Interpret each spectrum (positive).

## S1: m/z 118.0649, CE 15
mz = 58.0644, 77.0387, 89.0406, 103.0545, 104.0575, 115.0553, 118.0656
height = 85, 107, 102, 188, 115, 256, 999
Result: The ion is C8H8N+. A better scan would help confirm this. Observed at 107 s.

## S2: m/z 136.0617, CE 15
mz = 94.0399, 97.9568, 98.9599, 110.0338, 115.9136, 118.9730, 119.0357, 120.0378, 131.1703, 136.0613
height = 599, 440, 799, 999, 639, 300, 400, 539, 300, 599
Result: Neutral losses: NH3 to 119.0357. The ion is C5H6N5+. A better scan would help confirm this. Some main peaks are unassigned, so the spectrum may be mixed. Observed at 123 s.

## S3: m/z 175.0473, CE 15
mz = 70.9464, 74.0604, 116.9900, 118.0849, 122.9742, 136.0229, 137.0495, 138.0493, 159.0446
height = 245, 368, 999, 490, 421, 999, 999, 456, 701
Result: Best ion formula, uncertain: C7H8N2NaO2+. Another ion of the same compound would help confirm this. Some main peaks are unassigned, so the spectrum may be mixed. Observed at 90 s.

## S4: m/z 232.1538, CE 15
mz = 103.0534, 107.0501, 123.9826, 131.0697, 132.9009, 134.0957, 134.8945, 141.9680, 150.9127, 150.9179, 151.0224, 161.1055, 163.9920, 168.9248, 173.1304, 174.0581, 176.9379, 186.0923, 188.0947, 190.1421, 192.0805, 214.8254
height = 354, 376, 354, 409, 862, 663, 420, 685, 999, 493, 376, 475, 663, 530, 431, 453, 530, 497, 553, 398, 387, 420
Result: The ion is C11H22NO4+. A better scan would help confirm this. Some main peaks are unassigned, so the spectrum may be mixed. Observed at 126 s.

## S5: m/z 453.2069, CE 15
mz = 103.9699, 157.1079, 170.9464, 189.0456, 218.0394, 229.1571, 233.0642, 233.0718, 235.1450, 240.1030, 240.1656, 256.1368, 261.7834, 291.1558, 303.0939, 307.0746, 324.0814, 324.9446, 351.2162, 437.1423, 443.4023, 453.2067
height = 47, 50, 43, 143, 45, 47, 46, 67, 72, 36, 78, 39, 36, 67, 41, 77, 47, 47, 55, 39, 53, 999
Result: Neutral losses: C6H10O5 to 291.1558. Best ion formula, uncertain: C18H38KO10+. Another ion of the same compound would help confirm this. Observed at 148 s.

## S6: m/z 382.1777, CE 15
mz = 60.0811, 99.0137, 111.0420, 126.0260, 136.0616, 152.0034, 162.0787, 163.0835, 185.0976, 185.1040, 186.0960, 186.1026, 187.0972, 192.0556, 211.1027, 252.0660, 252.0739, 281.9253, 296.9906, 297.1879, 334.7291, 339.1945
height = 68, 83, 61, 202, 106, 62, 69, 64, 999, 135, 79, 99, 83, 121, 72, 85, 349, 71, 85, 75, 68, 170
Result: Unassigned. Observed at 119 s.

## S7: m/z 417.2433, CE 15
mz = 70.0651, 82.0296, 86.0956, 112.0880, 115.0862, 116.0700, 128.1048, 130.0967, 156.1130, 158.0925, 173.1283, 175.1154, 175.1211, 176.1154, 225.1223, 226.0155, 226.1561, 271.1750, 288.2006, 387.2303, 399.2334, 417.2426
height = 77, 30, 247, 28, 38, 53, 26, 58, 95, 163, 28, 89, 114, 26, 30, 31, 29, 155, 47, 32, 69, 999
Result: Neutral losses: H2O to 399.2334. Fragments: 158.0925 C6H12N3O2+, 86.0956 C5H12N+. Likely formula C17H32N6O6 ([M+H]+, ion C17H33N6O6+). Confidence 0.84. Observed at 120 s.

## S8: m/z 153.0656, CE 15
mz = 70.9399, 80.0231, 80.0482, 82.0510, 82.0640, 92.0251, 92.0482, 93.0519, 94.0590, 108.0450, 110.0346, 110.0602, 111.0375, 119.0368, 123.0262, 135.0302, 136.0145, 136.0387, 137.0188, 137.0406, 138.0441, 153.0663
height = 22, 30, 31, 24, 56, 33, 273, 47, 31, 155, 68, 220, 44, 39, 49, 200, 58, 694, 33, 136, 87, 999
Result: Neutral losses: HNCO to 110.0602, CH3NO to 108.0450. Likely formula C7H8N2O2 ([M+H]+, ion C7H9N2O2+). A better scan would help confirm this. Confidence 0.76. Observed at 91 s.
Ranked candidates for C7H8N2O2 [M+H]+: N1-Methyl-4-pyridone-3-carboxamide, Cn1ccc(=O)c(C(N)=O)c1 (6%); N1-Methyl-2-pyridone-5-carboxamide, Cn1cc(C(N)=O)ccc1=O (4%); NC(=O)C1=CC=CC1=C(N)O (4%); other (86%)

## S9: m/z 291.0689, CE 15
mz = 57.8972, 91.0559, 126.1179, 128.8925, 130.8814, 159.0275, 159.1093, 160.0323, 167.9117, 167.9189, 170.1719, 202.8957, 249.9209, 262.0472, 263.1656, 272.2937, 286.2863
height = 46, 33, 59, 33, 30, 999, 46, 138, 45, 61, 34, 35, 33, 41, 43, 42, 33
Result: Neutral losses: C5H8O4 to 159.0275. Likely Inosine, O=c1nc[nH]c2c1ncn2C1OC(CO)C(O)C1O (C10H12N4O5, [M+Na]+). Another ion of the same compound would help confirm this. Confidence 0.85. Observed at 96 s.

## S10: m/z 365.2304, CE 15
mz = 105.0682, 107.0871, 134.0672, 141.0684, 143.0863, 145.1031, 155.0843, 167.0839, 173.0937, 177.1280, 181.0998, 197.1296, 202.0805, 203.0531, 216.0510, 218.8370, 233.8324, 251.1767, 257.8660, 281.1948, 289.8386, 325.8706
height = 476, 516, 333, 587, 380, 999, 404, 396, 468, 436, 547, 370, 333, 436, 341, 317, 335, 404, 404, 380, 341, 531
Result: Not annotated. Observed at 165 s.

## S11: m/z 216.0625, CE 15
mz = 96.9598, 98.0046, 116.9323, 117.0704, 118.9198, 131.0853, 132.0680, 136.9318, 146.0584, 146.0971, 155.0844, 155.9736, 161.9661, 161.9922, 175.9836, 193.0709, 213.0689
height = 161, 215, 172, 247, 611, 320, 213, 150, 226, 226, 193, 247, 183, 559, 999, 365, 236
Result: Not annotated. Observed at 171 s.

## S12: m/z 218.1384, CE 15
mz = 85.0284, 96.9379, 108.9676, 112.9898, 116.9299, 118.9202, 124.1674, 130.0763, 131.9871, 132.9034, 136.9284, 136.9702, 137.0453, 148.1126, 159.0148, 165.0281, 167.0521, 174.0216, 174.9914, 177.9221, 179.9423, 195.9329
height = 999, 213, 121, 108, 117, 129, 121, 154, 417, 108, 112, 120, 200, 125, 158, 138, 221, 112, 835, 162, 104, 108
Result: Best ion formula, uncertain: C10H20NO4+. A better scan would help confirm this. Some main peaks are unassigned, so the spectrum may be mixed. The spectrum may be mixed. Observed at 90 s.

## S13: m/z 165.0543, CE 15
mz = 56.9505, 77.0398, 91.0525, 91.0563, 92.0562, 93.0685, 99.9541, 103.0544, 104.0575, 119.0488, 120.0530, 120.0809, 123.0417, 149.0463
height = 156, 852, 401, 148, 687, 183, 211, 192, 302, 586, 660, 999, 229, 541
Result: Neutral losses: CH2O2 to 119.0488. Observed at 71 s.

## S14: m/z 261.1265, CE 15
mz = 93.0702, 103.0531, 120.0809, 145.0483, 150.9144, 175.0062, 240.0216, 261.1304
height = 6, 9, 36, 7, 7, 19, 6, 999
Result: Unknown. Observed at 126 s.

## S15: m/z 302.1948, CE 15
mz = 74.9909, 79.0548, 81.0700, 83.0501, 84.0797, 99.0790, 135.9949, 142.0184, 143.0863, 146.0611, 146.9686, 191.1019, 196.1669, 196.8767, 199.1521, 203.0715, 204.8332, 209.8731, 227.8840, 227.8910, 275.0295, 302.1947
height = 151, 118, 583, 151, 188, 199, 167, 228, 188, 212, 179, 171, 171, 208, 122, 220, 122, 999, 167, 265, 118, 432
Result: Unassigned. Observed at 155 s.

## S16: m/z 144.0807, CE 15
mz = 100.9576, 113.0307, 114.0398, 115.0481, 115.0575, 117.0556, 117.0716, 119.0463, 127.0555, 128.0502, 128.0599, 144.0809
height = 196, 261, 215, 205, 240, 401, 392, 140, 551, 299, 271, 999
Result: Neutral losses: NH3 to 127.0555, HCN to 117.0716. Best ion formula, uncertain: C10H10N+. A better scan would help confirm this. Some main peaks are unassigned, so the spectrum may be mixed. Observed at 142 s.

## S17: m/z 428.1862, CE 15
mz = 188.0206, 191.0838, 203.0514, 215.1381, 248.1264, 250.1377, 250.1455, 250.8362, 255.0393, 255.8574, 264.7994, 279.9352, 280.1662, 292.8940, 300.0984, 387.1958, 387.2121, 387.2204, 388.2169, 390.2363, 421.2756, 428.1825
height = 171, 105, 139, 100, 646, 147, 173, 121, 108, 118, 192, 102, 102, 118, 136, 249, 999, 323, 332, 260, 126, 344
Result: Neutral losses: C6H12O6 to 248.1264. Observed at 160 s.

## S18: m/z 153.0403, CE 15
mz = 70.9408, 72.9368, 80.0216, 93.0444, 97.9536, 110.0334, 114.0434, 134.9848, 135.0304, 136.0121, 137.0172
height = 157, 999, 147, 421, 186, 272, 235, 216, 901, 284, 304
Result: Neutral losses: H2O to 135.0304. Likely formula C5H4N4O2 ([M+H]+, ion C5H5N4O2+). Some main peaks are unassigned, so the spectrum may be mixed. Observed at 114 s.

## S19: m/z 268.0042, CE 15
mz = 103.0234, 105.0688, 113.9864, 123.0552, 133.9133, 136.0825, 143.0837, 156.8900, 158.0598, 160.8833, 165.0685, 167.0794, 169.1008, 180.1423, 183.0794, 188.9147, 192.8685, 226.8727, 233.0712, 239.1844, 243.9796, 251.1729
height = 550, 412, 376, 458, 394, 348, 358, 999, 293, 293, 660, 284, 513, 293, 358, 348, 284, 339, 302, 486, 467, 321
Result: No confident match or formula. Observed at 160 s.

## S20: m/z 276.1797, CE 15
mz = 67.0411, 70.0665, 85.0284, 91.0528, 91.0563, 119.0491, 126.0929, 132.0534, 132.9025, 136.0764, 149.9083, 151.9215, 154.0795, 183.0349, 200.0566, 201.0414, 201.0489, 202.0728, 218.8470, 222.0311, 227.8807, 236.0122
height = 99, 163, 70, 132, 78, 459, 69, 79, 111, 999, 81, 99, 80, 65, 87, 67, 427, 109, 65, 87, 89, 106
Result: No annotation. Observed at 118 s.

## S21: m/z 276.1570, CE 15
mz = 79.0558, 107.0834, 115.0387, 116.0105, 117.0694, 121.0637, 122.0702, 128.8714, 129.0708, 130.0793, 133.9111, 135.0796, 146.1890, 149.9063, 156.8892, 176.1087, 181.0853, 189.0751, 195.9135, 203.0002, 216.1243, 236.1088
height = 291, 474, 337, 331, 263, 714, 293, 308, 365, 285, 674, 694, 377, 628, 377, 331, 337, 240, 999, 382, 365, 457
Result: No confident match or formula. Observed at 134 s.

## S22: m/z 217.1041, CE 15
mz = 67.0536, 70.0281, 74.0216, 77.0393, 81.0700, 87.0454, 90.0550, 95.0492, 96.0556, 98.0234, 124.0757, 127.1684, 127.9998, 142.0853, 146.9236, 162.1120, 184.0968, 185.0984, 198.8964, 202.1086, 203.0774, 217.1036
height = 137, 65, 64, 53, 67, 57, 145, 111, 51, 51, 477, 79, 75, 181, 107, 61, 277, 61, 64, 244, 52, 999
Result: Unknown. Observed at 121 s.

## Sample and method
MS platform: Waters SYNAPT G2-S
